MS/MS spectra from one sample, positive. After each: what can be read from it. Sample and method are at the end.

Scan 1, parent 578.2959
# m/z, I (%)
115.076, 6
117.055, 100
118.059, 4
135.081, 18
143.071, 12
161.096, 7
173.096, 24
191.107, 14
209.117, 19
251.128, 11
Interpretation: Formula candidates: C30H44NO10+, score 0.69. Assuming C30H44NO10+: main product ions: 251.128 C14H19O4+, 209.117 C12H17O3+, 191.107 C12H15O2+, 173.096 C12H13O+, 161.096 C11H13O+, 135.081 C9H11O+, 117.055 C5H9O3+, 115.076 C6H11O2+. RT = 11.1 min

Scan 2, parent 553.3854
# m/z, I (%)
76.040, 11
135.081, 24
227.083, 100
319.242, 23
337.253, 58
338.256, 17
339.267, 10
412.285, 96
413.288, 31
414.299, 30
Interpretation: Likely formula C30H49NO7 ([M+NH4]+, ion C30H53N2O7+). RT = 11.2 min

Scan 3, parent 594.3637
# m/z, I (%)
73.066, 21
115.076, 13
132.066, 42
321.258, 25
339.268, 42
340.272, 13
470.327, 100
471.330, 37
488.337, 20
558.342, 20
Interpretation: Tentative composition C32H52NO9+. Class: Steroids and steroid derivatives. RT = 11.2 min.
Peaks:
  73.066 C4H9O+
  115.076 C6H11O2+
  132.066 C5H10NO3+
  321.258 C24H33+
  339.268 C24H35O+
  470.327 C29H44NO4+
  488.337 C29H46NO5+
  558.342 C32H48NO7+ loss of 2 H2O

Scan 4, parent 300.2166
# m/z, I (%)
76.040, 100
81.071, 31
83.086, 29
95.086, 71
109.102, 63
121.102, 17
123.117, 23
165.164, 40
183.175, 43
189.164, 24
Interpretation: Tentatively the lipid FA 14:1;O amide of glycine (C16H29NO4, [M+H]+). RT = 11.3 min.
Peaks:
  76.040 C2H6NO2+
  81.071 C6H9+
  83.086 C6H11+
  95.086 C7H11+
  109.102 C8H13+
  121.102 C9H13+
  123.117 C9H15+
  165.164 C12H21+
  183.175 C12H23O+
  189.164 C14H21+

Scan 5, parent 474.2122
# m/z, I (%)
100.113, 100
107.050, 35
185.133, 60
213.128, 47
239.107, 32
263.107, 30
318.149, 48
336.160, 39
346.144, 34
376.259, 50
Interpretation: Likely formula C25H31NO8 ([M+H]+, ion C25H32NO8+). A better scan would help confirm this. RT = 11.3 min.
Peaks:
  100.113 C6H14N+
  107.050 C7H7O+
  185.133 C14H17+
  213.128 C15H17O+
  239.107 C16H15O2+
  263.107 C18H15O2+
  336.160 C21H22NO3+
  346.144 C22H20NO3+

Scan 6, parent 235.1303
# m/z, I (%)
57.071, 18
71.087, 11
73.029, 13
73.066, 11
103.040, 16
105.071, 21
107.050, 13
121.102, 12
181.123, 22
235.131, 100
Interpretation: Fragments with one fitting formula: 121.102 C9H13+, 103.040 C4H7O3+. RT = 11.1 min

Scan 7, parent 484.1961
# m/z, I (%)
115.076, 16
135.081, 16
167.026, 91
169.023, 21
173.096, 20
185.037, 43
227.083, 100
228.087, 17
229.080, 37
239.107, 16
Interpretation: Ion formula C26H30NO8+; adduct and structure open. A better scan would help confirm this. RT = 11.2 min

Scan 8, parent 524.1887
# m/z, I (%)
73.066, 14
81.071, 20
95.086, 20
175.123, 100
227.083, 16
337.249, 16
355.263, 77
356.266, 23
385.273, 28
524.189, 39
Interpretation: Fragments with one fitting formula: 95.086 C7H11+, 81.071 C6H9+. RT = 11.2 min

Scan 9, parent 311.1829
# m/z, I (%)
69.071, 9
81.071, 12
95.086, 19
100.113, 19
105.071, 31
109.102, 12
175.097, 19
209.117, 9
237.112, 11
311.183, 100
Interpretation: Fragments with one fitting formula: 109.102 C8H13+, 105.071 C8H9+, 100.113 C6H14N+, 95.086 C7H11+, 81.071 C6H9+. RT = 11.1 min

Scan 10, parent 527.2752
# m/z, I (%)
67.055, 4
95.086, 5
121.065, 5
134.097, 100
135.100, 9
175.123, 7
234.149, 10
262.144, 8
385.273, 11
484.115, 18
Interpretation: Fragments with one fitting formula: 134.097 C9H12N+, 121.065 C8H9O+. RT = 11.2 min

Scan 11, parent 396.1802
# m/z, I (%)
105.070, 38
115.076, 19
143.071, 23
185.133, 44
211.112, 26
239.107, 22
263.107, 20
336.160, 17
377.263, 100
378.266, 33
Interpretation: Tentative composition C23H26NO5+. RT = 11.4 min.
Peaks:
  105.070 C8H9+
  115.076 C6H11O2+
  185.133 C14H17+
  211.112 C15H15O+
  239.107 C16H15O2+
  263.107 C18H15O2+
  336.160 C21H22NO3+ loss of C2H4O2

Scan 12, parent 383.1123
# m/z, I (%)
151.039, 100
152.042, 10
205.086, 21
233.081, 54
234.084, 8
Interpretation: Likely formula C21H18O7 ([M+H]+, ion C21H19O7+). RT = 11.1 min.
Peaks:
  151.039 C8H7O3+
  205.086 C12H13O3+
  233.081 C13H13O4+
Candidates, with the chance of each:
  mitorubrin, CC=CC1=CC2=CC(=O)C(C)(OC(=O)c3c(C)cc(O)cc3O)C(=O)C2=CO1 as [M+H]+ (32%)
  Talaraculone F, Cc1cc(O)cc(O)c1C(=O)OC1C2=COC(C=CCO)=CC2=CC(=O)C1(C)O as [M+H-H2O]+ (6%)
  Purpurquinone C, CC=CC1=CC2=CC(=O)C(C)(OC(=O)c3c(C)cc(O)cc3O)C(=O)C2(O)CO1 as [M+H-H2O]+ (5%)
  something else (57%)

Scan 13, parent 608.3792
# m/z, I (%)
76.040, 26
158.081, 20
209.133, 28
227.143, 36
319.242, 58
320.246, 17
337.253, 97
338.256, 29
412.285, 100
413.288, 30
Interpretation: Likely formula C33H53NO9 ([M+H]+, ion C33H54NO9+). RT = 11.1 min.
Peaks:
  76.040 C2H6NO2+
  158.081 C7H12NO3+
  209.133 C16H17+
  227.143 C16H19O+
  319.242 C24H31+
  337.253 C24H33O+
  412.285 C26H38NO3+
Candidates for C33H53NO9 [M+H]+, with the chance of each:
  CC(CCC(=O)NCC(=O)O)C1CCC2C3C(O)CC4CC(OC(=O)CCCCCC(=O)O)CCC4(C)C3CC(O)C12C (in silico) (12%)
  CC(CCC(=O)NCC(=O)O)C1CCC2C3C(O)CC4CC(O)CCC4(C)C3CC(OC(=O)CCCCCC(=O)O)C12C (in silico) (3%)
  something else (85%)

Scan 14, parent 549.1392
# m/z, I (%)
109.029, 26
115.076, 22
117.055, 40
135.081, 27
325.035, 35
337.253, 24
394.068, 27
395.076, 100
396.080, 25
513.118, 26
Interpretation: Fragments with one fitting formula: 135.081 C9H11O+, 117.055 C5H9O3+, 115.076 C6H11O2+, 109.029 C6H5O2+. RT = 11.2 min

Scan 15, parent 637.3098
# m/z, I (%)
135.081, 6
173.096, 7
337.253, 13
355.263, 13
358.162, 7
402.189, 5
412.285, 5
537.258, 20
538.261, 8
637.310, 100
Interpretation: Likely formula C33H46N2O9 ([M+Na]+, ion C33H46N2NaO9+). A better scan would help confirm this. RT = 11.1 min.
Peaks:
  135.081 C9H11O+
  173.096 C12H13O+
  337.253 C24H33O+
  358.162 C18H25NNaO5+
  402.189 C20H29NNaO6+
  537.258 C28H38N2NaO7+
  637.310 C33H46N2NaO9+ (precursor)

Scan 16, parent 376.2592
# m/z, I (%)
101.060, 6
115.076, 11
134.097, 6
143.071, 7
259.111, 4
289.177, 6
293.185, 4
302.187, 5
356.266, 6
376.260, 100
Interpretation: Tentative composition C21H34N3O3+. RT = 11.2 min.
Peaks:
  101.060 C5H9O2+
  115.076 C6H11O2+
  134.097 C9H12N+
  302.187 C17H24N3O2+ loss of C4H10O
  376.260 C21H34N3O3+ (precursor)
Candidates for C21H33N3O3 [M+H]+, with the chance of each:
  CC(C)(C)C(=O)Nc1cc(NC(=O)C(C)(C)C)cc(NC(=O)C(C)(C)C)c1 (36%)
  something else (64%)

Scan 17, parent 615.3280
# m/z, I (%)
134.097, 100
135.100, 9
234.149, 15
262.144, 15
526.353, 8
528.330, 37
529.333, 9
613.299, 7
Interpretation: Tentative composition C33H47N2O9+. Another ion of the same compound would help confirm this. RT = 11.1 min.
Peaks:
  134.097 C9H12N+
  234.149 C14H20NO2+
  262.144 C15H20NO3+

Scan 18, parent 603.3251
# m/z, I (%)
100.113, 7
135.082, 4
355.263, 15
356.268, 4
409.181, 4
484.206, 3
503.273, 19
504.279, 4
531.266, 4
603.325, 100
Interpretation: Fragments with one fitting formula: 100.113 C6H14N+. RT = 11.1 min

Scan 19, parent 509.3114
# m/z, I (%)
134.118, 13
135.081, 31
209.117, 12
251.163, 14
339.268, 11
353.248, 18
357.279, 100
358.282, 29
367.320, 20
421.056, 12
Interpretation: Likely formula C28H44O8 ([M+H]+, ion C28H45O8+). RT = 11.4 min.
Peaks:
  135.081 C9H11O+
  209.117 C12H17O3+
  339.268 C24H35O+
  357.279 C24H37O2+

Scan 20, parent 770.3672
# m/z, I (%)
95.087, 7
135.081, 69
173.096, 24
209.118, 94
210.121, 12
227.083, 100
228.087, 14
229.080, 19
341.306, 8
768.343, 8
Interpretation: Fragments with one fitting formula: 135.081 C9H11O+, 95.087 C7H11+. RT = 11.3 min

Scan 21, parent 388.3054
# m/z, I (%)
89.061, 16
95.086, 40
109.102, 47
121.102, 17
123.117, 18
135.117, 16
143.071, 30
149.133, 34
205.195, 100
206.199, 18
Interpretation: Likely formula C21H38O5 ([M+NH4]+, ion C21H42NO5+). RT = 11.3 min.
Peaks:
  95.086 C7H11+
  109.102 C8H13+
  121.102 C9H13+
  123.117 C9H15+
  135.117 C10H15+
  149.133 C11H17+
  205.195 C15H25+

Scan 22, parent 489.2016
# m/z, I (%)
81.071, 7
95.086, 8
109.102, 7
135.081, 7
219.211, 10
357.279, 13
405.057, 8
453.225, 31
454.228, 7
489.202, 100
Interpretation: Fragments with one fitting formula: 135.081 C9H11O+, 109.102 C8H13+, 95.086 C7H11+, 81.071 C6H9+. RT = 11.4 min

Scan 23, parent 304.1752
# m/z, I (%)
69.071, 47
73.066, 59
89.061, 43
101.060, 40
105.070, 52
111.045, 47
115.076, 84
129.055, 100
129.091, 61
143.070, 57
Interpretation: Likely formula C14H22O6 ([M+NH4]+, ion C14H26NO6+). RT = 11.3 min.
Peaks:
  69.071 C5H9+
  73.066 C4H9O+
  89.061 C4H9O2+
  101.060 C5H9O2+
  105.070 C8H9+
  111.045 C6H7O2+
  115.076 C6H11O2+
  129.055 C6H9O3+
  129.091 C7H13O2+

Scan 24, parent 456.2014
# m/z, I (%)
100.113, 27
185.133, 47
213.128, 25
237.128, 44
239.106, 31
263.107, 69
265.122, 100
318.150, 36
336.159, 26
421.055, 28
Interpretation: Likely formula C25H29NO7 ([M+H]+, ion C25H30NO7+). RT = 11.3 min.
Peaks:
  100.113 C6H14N+
  185.133 C14H17+
  213.128 C15H17O+
  237.128 C17H17O+
  239.106 C16H15O2+
  263.107 C18H15O2+
  265.122 C18H17O2+
  318.150 C21H20NO2+
  336.159 C21H22NO3+

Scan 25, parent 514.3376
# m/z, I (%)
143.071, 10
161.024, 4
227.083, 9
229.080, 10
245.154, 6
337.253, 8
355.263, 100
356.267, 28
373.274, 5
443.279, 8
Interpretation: Likely formula C27H44O8 ([M+NH4]+, ion C27H48NO8+). Class: Steroids and steroid derivatives. RT = 11.2 min.
Peaks:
  161.024 C9H5O3+
  245.154 C16H21O2+
  337.253 C24H33O+
  355.263 C24H35O2+
  373.274 C24H37O3+
  443.279 C27H39O5+ loss of H9NO3
Candidates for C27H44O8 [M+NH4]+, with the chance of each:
  CC(CCC(=O)OC(=O)C(O)CO)C1CCC2C3C(O)CC4CC(O)CCC4(C)C3CC(O)C12C (9%)
  CC(CCC(=O)O)C1CCC2C3C(O)CC4CC(OC(=O)OCCO)CCC4(C)C3CC(O)C12C (in silico) (4%)
  something else (87%)

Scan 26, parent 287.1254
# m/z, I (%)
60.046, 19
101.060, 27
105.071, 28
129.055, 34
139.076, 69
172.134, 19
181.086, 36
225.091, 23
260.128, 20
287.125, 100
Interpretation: Fragments with one fitting formula: 129.055 C6H9O3+, 105.071 C8H9+, 101.060 C5H9O2+. RT = 11.3 min

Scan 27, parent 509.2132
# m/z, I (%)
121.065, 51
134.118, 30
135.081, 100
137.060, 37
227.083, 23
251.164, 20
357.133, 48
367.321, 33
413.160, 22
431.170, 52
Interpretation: Tentative composition C27H34NaO8+. Another ion of the same compound would help confirm this. RT = 11.2 min.
Peaks:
  121.065 C8H9O+
  135.081 C9H11O+
  137.060 C8H9O2+
  251.164 C15H23O3+
  431.170 C21H28NaO8+ loss of C6H6

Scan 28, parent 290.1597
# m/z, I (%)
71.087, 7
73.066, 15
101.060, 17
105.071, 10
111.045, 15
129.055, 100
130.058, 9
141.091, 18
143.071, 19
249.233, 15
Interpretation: Likely formula C13H20O6 ([M+NH4]+, ion C13H24NO6+). RT = 11.1 min.
Peaks:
  71.087 C5H11+
  73.066 C4H9O+
  101.060 C5H9O2+
  105.071 C8H9+
  111.045 C6H7O2+
  129.055 C6H9O3+
  141.091 C8H13O2+

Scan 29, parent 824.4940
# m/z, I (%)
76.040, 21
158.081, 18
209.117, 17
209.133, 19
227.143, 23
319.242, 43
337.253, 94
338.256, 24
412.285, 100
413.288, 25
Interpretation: Unassigned. RT = 11.3 min

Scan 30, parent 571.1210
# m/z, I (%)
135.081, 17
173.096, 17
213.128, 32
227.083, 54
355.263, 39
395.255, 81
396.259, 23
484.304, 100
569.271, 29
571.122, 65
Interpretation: Fragments with one fitting formula: 135.081 C9H11O+. RT = 11.2 min

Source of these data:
Source: Fusarium fujikuroi
Mass spectrometer: Q Exactive
Study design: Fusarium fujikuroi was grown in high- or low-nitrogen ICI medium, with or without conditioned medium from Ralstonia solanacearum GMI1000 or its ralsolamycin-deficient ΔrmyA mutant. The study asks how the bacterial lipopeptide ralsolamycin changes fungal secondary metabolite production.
Material: culture extract
Medium: high-nitrogen ICI medium (60 mM NH4NO3)
Treatment: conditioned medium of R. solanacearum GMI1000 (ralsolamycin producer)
Title: Fusarium
MassIVE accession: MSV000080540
